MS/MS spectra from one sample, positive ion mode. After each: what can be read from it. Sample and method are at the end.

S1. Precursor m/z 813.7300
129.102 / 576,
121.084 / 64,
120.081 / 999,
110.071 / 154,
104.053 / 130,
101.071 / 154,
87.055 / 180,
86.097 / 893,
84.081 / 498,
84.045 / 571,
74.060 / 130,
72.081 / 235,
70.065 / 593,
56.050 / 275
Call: By mass alone: 129.102 C6H13N2O+, 120.081 C8H10N+, 110.071 C5H8N3+, 101.071 C4H9N2O+, 87.055 C3H7N2O+, 86.097 C5H12N+, 84.081 C5H10N+, 84.045 C4H6NO+, 74.060 C3H8NO+, 72.081 C4H10N+, 70.065 C4H8N+, 56.050 C3H6N+. Commonly read as 120.081 (phenylalanine immonium), 110.071 (histidine immonium), 86.097 (leucine or isoleucine immonium), though other structures fit. Formula: undetermined. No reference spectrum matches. RT = 4.1 min

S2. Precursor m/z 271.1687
271.169 / 999 (precursor),
248.901 / 71,
230.891 / 110,
159.080 / 326 (C11H11O+),
101.138 / 55,
93.070 / 67 (C7H9+),
91.055 / 66 (C7H7+),
81.070 / 94 (C6H9+),
75.996 / 54,
67.054 / 70 (C5H7+)
Call: Tentative composition C18H23O2+. Estimated probability 0.51. RT = 4.4 min.
Structure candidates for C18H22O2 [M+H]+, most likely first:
- Estrone, CC12CCC3c4ccc(O)cc4CCC3C1CCC2=O (0.30)
- something else (0.70)

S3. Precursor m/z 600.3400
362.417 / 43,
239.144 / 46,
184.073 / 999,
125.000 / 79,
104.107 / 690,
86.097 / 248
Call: By mass alone: 104.107 C5H14NO+, 86.097 C5H12N+. Commonly read as 104.107 (choline), though other structures fit. Formula: undetermined. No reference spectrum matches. RT = 4.7 min

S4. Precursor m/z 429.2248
429.224 / 999 (precursor),
319.116 / 109 (C15H20NaO6+),
183.786 / 28,
152.107 / 26
Call: Tentative composition C23H34NaO6+. Estimated probability 0.82. RT = 5.5 min

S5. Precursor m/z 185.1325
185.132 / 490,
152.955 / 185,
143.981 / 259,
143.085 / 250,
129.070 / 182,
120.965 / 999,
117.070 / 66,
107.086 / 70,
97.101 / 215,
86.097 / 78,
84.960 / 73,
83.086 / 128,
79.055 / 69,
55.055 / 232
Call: The ion is C14H17+. Another ion of the same compound would help confirm this. RT = 5.7 min

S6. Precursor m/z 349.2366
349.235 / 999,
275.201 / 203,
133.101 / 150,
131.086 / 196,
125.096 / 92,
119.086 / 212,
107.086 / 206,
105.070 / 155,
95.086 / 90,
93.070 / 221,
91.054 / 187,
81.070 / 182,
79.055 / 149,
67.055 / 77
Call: Ranked ion formulas (unconfirmed): C21H33O4+ (100% of fragment height). If C21H33O4+: peaks explained: 275.201 C18H27O2+, 133.101 C10H13+, 131.086 C10H11+, 125.096 C8H13O+, 119.086 C9H11+, 107.086 C8H11+, 105.070 C8H9+, 95.086 C7H11+, 93.070 C7H9+, 91.054 C7H7+, 81.070 C6H9+, 79.055 C6H7+, 67.055 C5H7+. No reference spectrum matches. RT = 5.8 min

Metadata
Organism: Mus musculus
Mass spectrometer: Q Exactive
Preparation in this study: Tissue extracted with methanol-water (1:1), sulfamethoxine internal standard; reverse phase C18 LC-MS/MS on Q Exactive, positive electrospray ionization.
Sample: material: kidney; method: C18 reverse phase, positive ESI, Q Exactive; sex: female; extract: methanol-water (1:1)
Study: ABX 3D Mouse Plates 17-21
